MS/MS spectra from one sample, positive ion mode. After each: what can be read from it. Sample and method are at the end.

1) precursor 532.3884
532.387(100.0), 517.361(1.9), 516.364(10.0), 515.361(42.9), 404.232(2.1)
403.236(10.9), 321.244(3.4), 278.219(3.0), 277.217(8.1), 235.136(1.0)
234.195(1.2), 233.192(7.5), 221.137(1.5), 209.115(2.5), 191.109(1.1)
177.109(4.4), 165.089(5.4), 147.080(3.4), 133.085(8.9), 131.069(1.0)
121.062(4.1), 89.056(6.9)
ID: Likely CC(C)(C)CC(C)(C)c1ccc(OCCOCCOCCOCCOCCOCCOCCO)cc1 (C28H50O8, [M+NH4]+). Confidence 0.76. Eluted at 685 s.
Fragment ions: 515.361: C28H51O8+; 277.217: C18H29O2+; 209.115: C12H17O3+; 147.080: C10H11O+
Ranked candidates for C28H50O8 [M+NH4]+: CC(C)(C)CC(C)(C)c1ccc(OCCOCCOCCOCCOCCOCCOCCO)cc1: 76%; CCCCCC(C)(C)c1ccc(OCCOCCOCCOCCOCCOCCOCCO)cc1: 4%; something else: 20%

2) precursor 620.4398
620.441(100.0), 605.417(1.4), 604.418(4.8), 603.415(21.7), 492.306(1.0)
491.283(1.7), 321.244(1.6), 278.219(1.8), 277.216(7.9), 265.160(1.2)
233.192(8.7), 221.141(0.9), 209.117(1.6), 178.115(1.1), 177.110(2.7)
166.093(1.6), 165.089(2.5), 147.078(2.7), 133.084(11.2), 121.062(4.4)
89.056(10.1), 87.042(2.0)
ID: Composition C32H62NO10+; not identified further. A better scan would help confirm this. Eluted at 685 s.

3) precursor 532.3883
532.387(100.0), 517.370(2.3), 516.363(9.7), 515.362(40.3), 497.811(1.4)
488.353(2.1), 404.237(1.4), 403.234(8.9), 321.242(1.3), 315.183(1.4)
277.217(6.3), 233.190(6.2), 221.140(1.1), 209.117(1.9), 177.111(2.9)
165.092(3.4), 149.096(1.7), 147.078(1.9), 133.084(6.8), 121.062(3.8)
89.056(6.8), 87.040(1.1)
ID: Composition C28H54NO8+; not identified further. Eluted at 686 s.

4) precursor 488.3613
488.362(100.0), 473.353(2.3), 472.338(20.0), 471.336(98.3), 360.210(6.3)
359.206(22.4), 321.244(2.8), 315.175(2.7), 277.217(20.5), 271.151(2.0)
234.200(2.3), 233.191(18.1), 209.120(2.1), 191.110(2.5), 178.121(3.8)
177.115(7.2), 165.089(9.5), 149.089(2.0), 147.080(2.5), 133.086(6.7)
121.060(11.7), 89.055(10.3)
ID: Composition C26H50NO7+; not identified further. A better scan would help confirm this. Eluted at 686 s.

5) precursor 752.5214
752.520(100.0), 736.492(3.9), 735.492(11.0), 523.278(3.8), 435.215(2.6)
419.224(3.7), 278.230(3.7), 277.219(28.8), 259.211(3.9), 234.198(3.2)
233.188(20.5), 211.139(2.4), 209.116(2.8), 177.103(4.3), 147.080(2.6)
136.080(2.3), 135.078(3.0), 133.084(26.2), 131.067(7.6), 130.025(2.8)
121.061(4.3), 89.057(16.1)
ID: Composition C38H74NO13+; not identified further. A better scan would help confirm this. Eluted at 686 s.

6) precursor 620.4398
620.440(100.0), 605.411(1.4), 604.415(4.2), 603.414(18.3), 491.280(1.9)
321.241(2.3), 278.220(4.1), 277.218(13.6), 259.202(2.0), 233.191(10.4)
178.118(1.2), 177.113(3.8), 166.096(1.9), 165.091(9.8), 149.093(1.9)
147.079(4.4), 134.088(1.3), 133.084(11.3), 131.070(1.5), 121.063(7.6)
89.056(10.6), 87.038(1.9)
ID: Tentatively CCCCCCCCc1ccc(OCCOCCOCCOCCOCCOCCOCCOCCOCCO)cc1 (C32H58O10, [M+NH4]+). Confidence 0.58. Eluted at 687 s.
Fragment ions: 620.440: precursor; 603.414: C32H59O10+; 491.280: C24H43O10+; 321.241: C20H33O3+; 277.218: C18H29O2+; 147.079: C10H11O+; 131.070: C6H11O3+
Ranked candidates for C32H58O10 [M+NH4]+: CCCCCCCCc1ccc(OCCOCCOCCOCCOCCOCCOCCOCCOCCO)cc1: 58%; something else: 42%

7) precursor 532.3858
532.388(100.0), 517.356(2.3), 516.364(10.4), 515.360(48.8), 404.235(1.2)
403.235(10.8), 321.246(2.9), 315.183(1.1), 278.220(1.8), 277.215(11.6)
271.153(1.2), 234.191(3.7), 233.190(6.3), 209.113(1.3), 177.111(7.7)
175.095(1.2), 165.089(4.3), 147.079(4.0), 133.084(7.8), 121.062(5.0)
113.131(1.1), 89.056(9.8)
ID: Likely CC(C)(C)CC(C)(C)c1ccc(OCCOCCOCCOCCOCCOCCOCCO)cc1 (C28H50O8, [M+NH4]+). Class: Benzene and substituted derivatives. Confidence 0.76. Eluted at 687 s.
Fragment ions: 532.388: precursor; 515.360: C28H51O8+; 403.235: C20H35O8+; 277.215: C18H29O2+; 147.079: C10H11O+
Ranked candidates for C28H50O8 [M+NH4]+: CC(C)(C)CC(C)(C)c1ccc(OCCOCCOCCOCCOCCOCCOCCO)cc1: 76%; CCCCCC(C)(C)c1ccc(OCCOCCOCCOCCOCCOCCOCCO)cc1: 4%; something else: 20%

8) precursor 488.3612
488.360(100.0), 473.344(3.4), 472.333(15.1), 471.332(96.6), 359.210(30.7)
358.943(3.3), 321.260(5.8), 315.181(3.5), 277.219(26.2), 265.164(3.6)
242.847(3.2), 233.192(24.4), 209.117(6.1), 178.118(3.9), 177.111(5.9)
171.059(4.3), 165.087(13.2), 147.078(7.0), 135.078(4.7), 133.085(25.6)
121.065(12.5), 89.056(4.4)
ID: Likely CC(C)(C)CC(C)(C)c1ccc(OCCOCCOCCOCCOCCOCCO)cc1 (C26H46O7, [M+NH4]+). Confidence 0.75. Eluted at 687 s.
Fragment ions: 488.360: precursor; 471.332: C26H47O7+; 321.260: C17H37O5+; 209.117: C12H17O3+
Ranked candidates for C26H46O7 [M+NH4]+: CC(C)(C)CC(C)(C)c1ccc(OCCOCCOCCOCCOCCOCCO)cc1: 75%; something else: 25%

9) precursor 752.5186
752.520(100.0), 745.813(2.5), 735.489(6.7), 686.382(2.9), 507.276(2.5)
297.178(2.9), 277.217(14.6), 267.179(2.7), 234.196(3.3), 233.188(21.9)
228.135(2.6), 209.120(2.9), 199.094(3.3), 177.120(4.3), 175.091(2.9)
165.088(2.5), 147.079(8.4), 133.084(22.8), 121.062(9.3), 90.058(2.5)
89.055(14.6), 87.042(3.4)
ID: Tentative composition C38H74NO13+. A better scan would help confirm this. Eluted at 687 s.

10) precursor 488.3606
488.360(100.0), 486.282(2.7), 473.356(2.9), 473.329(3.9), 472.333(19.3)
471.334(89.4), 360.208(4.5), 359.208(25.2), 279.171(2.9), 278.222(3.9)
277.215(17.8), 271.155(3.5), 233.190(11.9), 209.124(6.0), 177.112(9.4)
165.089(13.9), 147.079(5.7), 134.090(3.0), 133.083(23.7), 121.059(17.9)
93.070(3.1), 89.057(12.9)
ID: Likely CC(C)(C)CC(C)(C)c1ccc(OCCOCCOCCOCCOCCOCCO)cc1 (C26H46O7, [M+NH4]+). Confidence 0.75. Eluted at 688 s.
Fragment ions: 471.334: C26H47O7+; 359.208: C18H31O7+; 147.079: C10H11O+
Ranked candidates for C26H46O7 [M+NH4]+: CC(C)(C)CC(C)(C)c1ccc(OCCOCCOCCOCCOCCOCCO)cc1: 75%; something else: 25%

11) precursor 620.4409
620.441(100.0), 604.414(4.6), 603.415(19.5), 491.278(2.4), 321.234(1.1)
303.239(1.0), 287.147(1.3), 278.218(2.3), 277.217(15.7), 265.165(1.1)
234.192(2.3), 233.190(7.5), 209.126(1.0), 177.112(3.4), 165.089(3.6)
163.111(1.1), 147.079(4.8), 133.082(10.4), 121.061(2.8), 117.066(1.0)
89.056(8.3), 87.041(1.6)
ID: Composition C32H62NO10+; not identified further. A better scan would help confirm this. Eluted at 689 s.

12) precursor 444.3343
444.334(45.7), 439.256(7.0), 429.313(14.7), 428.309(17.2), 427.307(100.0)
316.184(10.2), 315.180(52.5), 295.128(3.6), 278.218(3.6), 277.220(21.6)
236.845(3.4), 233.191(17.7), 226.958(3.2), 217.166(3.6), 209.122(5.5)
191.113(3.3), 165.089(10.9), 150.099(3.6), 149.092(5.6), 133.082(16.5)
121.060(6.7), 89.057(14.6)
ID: Likely CC(C)(C)CC(C)(C)c1ccc(OCCOCCOCCOCCOCCO)cc1 (C24H42O6, [M+NH4]+). A better scan would help confirm this. Confidence 0.72. Eluted at 689 s.
Fragment ions: 444.334: precursor; 427.307: C24H43O6+; 315.180: C16H27O6+
Ranked candidates for C24H42O6 [M+NH4]+: CC(C)(C)CC(C)(C)c1ccc(OCCOCCOCCOCCOCCO)cc1: 72%; something else: 28%

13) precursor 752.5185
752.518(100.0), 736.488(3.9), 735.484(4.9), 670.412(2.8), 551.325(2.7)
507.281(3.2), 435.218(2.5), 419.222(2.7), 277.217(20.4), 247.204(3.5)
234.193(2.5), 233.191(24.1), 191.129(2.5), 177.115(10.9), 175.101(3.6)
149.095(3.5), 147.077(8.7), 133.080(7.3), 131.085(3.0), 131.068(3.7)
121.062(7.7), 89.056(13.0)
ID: Tentative composition C38H74NO13+. Eluted at 689 s.

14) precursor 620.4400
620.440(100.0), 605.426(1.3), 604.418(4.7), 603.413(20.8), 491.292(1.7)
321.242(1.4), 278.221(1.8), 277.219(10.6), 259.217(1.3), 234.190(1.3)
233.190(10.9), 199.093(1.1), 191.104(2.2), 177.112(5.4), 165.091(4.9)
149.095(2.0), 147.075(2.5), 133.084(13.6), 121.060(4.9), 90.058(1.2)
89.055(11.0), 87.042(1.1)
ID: Tentatively Igepal CA, CC(C)(C)CC(C)(C)c1ccc(OCCOCCOCCOCCOCCOCCOCCOCCOCCO)cc1 (C32H58O10, [M+NH4]+). Confidence 0.58. Eluted at 690 s.
Fragment ions: 620.440: precursor; 603.413: C32H59O10+; 321.242: C20H33O3+; 191.104: C12H15O2+; 149.095: C10H13O+
Ranked candidates for C32H58O10 [M+NH4]+: Igepal CA, CC(C)(C)CC(C)(C)c1ccc(OCCOCCOCCOCCOCCOCCOCCOCCOCCO)cc1: 58%; CCCCCCCCc1ccc(OCCOCCOCCOCCOCCOCCOCCOCCOCCO)cc1: 13%; something else: 29%

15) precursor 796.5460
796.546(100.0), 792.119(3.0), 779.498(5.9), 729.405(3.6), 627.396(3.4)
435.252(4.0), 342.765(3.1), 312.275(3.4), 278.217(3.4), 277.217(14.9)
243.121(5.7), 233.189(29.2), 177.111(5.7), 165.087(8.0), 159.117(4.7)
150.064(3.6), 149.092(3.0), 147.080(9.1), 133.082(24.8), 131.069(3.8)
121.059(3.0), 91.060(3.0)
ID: Tentative composition C40H78NO14+. A better scan would help confirm this. Confidence 0.81. Eluted at 690 s.
Fragment ions: 796.546: precursor; 627.396: C30H59O13+; 435.252: C28H35O4+; 277.217: C18H29O2+; 243.121: C12H19O5+; 159.117: C12H15+; 147.080: C10H11O+; 131.069: C6H11O3+
Ranked candidates for C40H74O14 [M+NH4]+: Triton X-100.13, CC(C)(C)CC(C)(C)c1ccc(OCCOCCOCCOCCOCCOCCOCCOCCOCCOCCOCCOCCOCCO)cc1: 7%; CCCCCCCCc1ccc(OCCOCCOCCOCCOCCOCCOCCOCCOCCOCCOCCOCCOCCO)cc1: 7%; something else: 86%

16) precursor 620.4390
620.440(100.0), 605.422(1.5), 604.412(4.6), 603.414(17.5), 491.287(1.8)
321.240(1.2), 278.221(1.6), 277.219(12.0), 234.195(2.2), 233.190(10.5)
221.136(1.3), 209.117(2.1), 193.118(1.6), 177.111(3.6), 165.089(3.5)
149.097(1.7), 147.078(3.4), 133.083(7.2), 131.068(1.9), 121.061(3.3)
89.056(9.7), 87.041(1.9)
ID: Composition C32H62NO10+; not identified further. Eluted at 691 s.

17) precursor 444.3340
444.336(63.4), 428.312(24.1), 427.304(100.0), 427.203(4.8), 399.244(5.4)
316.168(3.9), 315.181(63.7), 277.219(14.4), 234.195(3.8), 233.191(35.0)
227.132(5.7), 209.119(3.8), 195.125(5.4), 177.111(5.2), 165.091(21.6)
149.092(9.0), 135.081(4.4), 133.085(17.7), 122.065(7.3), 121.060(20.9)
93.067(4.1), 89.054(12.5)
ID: Mass differences fit NH3 to 427.304. Eluted at 691 s.

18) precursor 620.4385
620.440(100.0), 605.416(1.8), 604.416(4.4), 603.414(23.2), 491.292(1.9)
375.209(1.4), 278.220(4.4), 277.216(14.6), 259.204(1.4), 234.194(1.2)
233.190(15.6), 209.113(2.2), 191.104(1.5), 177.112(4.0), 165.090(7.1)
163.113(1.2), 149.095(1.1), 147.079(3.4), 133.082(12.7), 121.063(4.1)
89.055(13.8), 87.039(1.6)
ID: Composition C32H62NO10+; not identified further. Eluted at 692 s.

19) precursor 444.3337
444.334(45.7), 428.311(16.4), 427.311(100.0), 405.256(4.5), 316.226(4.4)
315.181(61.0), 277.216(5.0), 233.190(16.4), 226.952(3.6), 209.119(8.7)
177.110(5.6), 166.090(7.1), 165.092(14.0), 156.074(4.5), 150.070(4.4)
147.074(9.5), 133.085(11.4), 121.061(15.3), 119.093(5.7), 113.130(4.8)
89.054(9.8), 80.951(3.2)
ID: Composition C24H46NO6+; not identified further. A better scan would help confirm this. Confidence 0.97. Eluted at 692 s.
Fragment ions: 444.334: precursor; 315.181: C16H27O6+

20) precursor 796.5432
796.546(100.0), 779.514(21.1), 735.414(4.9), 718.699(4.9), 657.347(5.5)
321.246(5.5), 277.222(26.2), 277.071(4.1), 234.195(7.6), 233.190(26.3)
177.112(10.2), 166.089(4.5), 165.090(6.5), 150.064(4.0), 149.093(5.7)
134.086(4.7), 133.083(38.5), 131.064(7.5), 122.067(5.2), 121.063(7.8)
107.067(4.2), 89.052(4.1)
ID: Composition C40H78NO14+; not identified further. A better scan would help confirm this. Confidence 0.95. Eluted at 692 s.
Fragment ions: 796.546: precursor; 779.514: C40H75O14+; 277.071: C14H13O6+

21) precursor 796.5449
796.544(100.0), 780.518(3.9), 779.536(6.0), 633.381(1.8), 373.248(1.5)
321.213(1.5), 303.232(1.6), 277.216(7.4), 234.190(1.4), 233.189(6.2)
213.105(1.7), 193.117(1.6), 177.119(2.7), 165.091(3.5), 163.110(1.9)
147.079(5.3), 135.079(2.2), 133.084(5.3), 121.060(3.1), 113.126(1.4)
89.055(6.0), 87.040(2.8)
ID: Composition C40H78NO14+; not identified further. A better scan would help confirm this. Confidence 0.95. Eluted at 693 s.
Fragment ions: 796.544: precursor; 373.248: C27H33O+; 303.232: C20H31O2+; 277.216: C18H29O2+; 163.110: C11H15O+; 147.079: C10H11O+; 135.079: C9H11O+

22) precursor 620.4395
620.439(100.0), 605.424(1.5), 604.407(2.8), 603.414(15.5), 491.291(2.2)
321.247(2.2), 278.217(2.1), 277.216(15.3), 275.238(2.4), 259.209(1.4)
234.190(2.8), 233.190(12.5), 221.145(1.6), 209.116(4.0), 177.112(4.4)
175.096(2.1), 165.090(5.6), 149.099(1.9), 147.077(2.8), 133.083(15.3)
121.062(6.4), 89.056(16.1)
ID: Composition C32H62NO10+; not identified further. A better scan would help confirm this. Eluted at 694 s.

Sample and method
Source: Citrus sinensis
Acquired on: maXis 4G
Study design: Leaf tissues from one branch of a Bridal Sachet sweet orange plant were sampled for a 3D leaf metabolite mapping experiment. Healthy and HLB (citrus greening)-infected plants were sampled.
Sample metadata: material: leaf; extract: ethanol (100%)
Data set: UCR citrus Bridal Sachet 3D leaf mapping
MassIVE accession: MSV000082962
